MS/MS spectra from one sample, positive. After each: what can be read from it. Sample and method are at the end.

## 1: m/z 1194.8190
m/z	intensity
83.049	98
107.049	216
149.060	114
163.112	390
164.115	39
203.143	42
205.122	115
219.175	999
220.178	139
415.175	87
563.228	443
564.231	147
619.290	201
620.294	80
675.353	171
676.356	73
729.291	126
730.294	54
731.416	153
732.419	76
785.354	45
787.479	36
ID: [M+NH4]+ of C73H108O12, probably Antioxidant 1010, CC(C)(C)c1cc(CCC(=O)OCC(COC(=O)CCc2cc(C(C)(C)C)c(O)c(C(C)(C)C)c2)(COC(=O)CCc2cc(C(C)(C)C)c(O)c(C(C)(C)C)c2)COC(=O)CCc2cc(C(C)(C)C)c(O)c(C(C)(C)C)c2)cc(C(C)(C)C)c1O. RT = 6.8 min.
Possible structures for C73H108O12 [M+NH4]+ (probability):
- Antioxidant 1010, CC(C)(C)c1cc(CCC(=O)OCC(COC(=O)CCc2cc(C(C)(C)C)c(O)c(C(C)(C)C)c2)(COC(=O)CCc2cc(C(C)(C)C)c(O)c(C(C)(C)C)c2)COC(=O)CCc2cc(C(C)(C)C)c(O)c(C(C)(C)C)c2)cc(C(C)(C)C)c1O 0.84
- none of these 0.16

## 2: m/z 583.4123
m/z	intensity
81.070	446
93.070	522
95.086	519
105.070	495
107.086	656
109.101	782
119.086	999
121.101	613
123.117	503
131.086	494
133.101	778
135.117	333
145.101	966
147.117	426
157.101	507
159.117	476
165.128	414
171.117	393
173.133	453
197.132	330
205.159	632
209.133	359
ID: Best ion formula, uncertain: C40H55O3+. RT = 6.5 min.
Possible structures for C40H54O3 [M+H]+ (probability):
- Adonixanthin, CC(C=CC=C(C)C=CC1=C(C)CC(O)CC1(C)C)=CC=CC=C(C)C=CC=C(C)C=CC1=C(C)C(=O)C(O)CC1(C)C 0.11
- none of these 0.89

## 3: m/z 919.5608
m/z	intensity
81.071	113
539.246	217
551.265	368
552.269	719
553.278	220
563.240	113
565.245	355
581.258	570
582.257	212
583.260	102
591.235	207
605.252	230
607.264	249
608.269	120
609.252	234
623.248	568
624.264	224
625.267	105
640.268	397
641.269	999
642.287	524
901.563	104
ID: Fragments with one fitting formula: 81.071 C6H9+. RT = 6.7 min

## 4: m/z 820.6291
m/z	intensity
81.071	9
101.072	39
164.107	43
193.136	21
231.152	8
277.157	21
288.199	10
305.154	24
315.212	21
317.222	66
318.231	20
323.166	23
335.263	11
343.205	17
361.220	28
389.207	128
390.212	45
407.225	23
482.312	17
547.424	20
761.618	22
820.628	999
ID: Probably HexCer 40:2;O3, C46H87NO9, as [M+Na]+. Another ion of the same compound would help confirm this. RT = 6.7 min

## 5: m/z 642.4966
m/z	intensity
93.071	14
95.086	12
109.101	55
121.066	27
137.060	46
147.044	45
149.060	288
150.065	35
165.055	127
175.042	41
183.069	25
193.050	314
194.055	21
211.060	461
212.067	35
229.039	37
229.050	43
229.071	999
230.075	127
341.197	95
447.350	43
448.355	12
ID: Fragments: 341.197 C18H29O6+, 229.071 C10H13O6+, 211.060 C10H11O5+, 193.050 C10H9O4+, 165.055 C9H9O3+, 149.060 C9H9O2+. Best ion formula, uncertain: C36H68NO8+. RT = 6.6 min.
Possible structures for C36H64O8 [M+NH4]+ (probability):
- CC(C)CCCCCCCCCCOC(=O)C1CC(C(=O)O)C(C(=O)O)CC1C(=O)OCCCCCCCCCCC(C)C 0.11
- none of these 0.89

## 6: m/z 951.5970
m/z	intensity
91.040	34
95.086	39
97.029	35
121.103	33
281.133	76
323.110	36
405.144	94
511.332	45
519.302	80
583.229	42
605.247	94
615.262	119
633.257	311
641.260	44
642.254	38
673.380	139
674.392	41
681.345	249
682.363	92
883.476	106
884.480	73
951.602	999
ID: Fragments with one fitting formula: 97.029 C5H5O2+, 95.086 C7H11+, 91.040 C3H7O3+. RT = 6.7 min

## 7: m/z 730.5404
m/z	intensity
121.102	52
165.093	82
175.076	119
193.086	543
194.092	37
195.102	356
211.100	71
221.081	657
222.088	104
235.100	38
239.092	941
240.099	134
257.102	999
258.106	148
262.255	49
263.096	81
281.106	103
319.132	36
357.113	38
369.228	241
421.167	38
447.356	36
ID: Ion C40H77NO8P+, likely [M+H]+ of C40H76NO8P; structure open. A better scan would help confirm this. RT = 6.5 min

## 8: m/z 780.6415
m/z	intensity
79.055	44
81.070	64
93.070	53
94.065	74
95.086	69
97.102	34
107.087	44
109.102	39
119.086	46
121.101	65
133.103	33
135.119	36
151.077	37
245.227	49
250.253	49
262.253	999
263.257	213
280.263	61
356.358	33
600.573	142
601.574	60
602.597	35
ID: Fragments with one fitting formula: 95.086 C7H11+, 94.065 C6H8N+, 93.070 C7H9+, 81.070 C6H9+. RT = 6.5 min

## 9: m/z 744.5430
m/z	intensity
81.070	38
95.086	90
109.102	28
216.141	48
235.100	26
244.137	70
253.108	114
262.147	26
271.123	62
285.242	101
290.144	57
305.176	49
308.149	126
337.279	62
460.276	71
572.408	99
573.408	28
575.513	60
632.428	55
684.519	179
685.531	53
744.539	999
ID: Mass differences fit C2H4O2 to 684.519. Fragments with one fitting formula: 109.102 C8H13+, 95.086 C7H11+, 81.070 C6H9+. RT = 6.7 min

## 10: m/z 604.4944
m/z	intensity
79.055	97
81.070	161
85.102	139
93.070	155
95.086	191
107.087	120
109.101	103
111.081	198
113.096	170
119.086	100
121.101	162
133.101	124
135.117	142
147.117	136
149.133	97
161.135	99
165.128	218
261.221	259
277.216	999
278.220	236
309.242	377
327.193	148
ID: Ion C37H66NO5+, likely [M+NH4]+ of C37H62O5; structure open. RT = 6.6 min

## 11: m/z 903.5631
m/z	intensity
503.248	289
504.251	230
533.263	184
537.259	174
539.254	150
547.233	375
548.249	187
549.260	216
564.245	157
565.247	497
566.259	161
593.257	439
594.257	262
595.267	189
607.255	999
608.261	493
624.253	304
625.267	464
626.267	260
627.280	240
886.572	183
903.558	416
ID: Ion C55H75N4O7+, likely [M+H]+ of C55H74N4O7; structure open. RT = 6.8 min.
Possible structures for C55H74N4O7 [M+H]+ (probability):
- C=Cc1c(C)c2cc3nc(c4c5nc(cc6[nH]c(cc1[nH]2)c(C)c6CC)C(C)=C5C(=O)OC4(O)C(=O)OC)C(CCC(=O)OCC=C(C)CCCC(C)CCCC(C)CCCC(C)C)C3C 0.08
- CCC1=C(C)C2=NC1=CC1=C(C)C3=C(O)C(O)(C(=O)OC)C(=C4NC(=CC5=NC(=C2)C(C(C)=O)=C5C)C(C)C4CCC(=O)OCC=C(C)CCCC(C)CCCC(C)CCCC(C)C)C3=N1 0.07
- none of these 0.85

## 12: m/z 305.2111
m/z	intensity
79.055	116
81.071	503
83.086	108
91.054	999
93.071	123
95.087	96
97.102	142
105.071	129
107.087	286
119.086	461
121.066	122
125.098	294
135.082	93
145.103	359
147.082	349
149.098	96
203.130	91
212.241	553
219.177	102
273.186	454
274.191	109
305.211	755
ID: Ion C19H29O3+, likely [M+H]+ of C19H28O3; structure open. A better scan would help confirm this. RT = 6.6 min

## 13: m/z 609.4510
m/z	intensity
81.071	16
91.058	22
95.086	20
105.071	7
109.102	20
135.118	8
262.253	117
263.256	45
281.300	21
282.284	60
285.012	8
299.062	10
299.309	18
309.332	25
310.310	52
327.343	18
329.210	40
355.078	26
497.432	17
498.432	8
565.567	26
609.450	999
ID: Best ion formula, uncertain: C37H62NaO5+. Another ion of the same compound would help confirm this. RT = 6.7 min

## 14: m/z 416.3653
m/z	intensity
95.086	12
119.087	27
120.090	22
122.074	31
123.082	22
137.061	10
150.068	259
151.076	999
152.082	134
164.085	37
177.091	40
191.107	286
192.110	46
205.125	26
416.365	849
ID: Formula candidates: C24H51NO2P+ 0.10. RT = 6.9 min

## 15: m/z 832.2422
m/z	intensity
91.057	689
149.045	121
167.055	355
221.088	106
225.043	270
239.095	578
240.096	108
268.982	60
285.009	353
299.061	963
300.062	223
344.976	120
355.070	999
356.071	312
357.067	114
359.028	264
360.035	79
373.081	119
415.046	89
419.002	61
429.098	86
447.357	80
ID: Reads as siloxane background ion. RT = 6.5 min

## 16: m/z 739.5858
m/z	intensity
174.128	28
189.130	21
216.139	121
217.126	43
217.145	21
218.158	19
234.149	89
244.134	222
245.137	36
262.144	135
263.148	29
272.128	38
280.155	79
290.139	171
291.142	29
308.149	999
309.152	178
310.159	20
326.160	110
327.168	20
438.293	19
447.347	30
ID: Formula candidates: C42H79N2O8+ 0.13. RT = 6.7 min

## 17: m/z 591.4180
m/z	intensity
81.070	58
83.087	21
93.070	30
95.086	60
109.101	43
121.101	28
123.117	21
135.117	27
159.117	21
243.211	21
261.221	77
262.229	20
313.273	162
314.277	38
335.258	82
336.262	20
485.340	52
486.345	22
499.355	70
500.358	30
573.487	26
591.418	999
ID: Ion C40H56NaO2+, likely [M+Na]+ of C40H56O2; structure open. Class: Prenol lipids. Another ion of the same compound would help confirm this. RT = 6.6 min

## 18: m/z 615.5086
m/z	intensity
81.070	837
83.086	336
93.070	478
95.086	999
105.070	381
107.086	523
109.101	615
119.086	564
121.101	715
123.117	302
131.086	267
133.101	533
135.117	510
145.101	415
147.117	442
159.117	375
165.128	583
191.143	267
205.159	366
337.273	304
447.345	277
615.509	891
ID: Formula candidates: C38H67N2O4+ 0.32. Fragments with one fitting formula: 133.101 C10H13+, 119.086 C9H11+, 109.101 C8H13+, 95.086 C7H11+, 81.070 C6H9+. RT = 6.5 min

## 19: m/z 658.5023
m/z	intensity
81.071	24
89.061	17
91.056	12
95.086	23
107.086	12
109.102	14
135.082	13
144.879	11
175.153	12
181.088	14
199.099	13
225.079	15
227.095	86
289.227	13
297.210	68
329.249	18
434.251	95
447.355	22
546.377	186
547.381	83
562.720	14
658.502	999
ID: Fragments with one fitting formula: 109.102 C8H13+, 107.086 C8H11+, 95.086 C7H11+, 89.061 C4H9O2+, 81.071 C6H9+. RT = 6.8 min

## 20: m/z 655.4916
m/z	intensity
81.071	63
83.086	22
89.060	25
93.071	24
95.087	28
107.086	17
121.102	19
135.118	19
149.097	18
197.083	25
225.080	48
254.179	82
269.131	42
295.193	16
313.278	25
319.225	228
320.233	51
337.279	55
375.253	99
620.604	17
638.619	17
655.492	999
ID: Best ion formula, uncertain: C39H68NaO6+. RT = 6.7 min

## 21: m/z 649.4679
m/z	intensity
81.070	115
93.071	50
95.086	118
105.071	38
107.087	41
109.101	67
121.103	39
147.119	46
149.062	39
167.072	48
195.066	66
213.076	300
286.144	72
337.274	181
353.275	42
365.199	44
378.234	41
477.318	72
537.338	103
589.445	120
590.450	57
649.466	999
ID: Ion C36H66NaO8+, likely [M+Na]+ of C36H66O8; structure open. A better scan would help confirm this. RT = 6.7 min

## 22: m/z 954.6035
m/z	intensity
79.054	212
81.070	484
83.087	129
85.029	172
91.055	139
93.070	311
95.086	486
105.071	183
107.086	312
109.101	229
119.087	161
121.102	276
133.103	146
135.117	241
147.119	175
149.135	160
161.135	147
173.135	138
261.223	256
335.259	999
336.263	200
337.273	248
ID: Best ion formula, uncertain: C49H90NNaO13P+. Another ion of the same compound would help confirm this. RT = 6.5 min

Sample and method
Species: Zea mays
Instrument: Q-Exactive
Preparation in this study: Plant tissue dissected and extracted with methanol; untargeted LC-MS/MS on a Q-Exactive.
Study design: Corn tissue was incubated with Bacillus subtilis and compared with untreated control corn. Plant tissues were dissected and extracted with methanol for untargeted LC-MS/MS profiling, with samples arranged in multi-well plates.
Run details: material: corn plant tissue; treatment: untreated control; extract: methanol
Data set: Corn-Bacillus Interaction V
MassIVE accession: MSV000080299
